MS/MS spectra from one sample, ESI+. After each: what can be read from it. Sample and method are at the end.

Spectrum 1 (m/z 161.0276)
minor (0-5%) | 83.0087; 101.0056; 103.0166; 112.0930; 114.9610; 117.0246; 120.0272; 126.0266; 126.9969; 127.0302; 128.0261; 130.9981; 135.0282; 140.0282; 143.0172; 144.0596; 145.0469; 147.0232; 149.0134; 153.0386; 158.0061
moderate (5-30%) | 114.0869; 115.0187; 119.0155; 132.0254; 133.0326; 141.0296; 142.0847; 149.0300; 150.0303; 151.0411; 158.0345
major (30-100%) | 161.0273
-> Mass differences fit H2O to 143.0172, CO to 133.0326, C2H2O to 119.0155, C2H4O2 to 101.0056. Formula: undetermined. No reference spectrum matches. Observed at 0.2 min.

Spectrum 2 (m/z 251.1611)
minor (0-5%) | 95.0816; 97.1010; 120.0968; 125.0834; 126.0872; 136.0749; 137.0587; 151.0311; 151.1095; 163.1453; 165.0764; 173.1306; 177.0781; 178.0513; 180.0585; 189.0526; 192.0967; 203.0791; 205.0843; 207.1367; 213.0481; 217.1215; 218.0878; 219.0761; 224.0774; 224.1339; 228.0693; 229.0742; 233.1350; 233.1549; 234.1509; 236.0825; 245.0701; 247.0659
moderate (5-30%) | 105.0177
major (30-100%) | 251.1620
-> By mass alone: 105.0177 C3H5O4+, 97.1010 C7H13+. Formula: undetermined. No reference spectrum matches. Observed at 3.0 min.

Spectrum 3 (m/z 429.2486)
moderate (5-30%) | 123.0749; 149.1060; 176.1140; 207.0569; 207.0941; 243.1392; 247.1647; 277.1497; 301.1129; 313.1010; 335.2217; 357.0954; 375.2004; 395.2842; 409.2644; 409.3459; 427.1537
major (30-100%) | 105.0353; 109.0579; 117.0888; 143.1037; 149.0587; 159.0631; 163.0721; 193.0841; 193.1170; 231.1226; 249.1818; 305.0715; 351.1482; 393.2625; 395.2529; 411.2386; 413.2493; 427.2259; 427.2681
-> Mass differences fit H2O to 411.2386, C6H12O6 to 249.1818. Formula: undetermined. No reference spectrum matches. Observed at 3.6 min.

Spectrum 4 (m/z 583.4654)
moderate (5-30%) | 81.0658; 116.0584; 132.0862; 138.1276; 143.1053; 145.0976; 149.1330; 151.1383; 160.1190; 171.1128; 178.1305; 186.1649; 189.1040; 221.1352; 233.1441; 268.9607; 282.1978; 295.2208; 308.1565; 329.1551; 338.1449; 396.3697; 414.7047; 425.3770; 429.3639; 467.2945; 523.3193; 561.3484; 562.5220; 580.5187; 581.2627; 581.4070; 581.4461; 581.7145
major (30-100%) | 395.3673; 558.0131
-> By mass alone: 149.1330 C11H17+, 138.1276 C9H16N+. Formula: undetermined. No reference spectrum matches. Observed at 6.3 min.

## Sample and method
Organism: Homo sapiens
Mass spectrometer: maXis
Run details: material: skin; clinical group: healthy
Dataset: DrugMetabolism
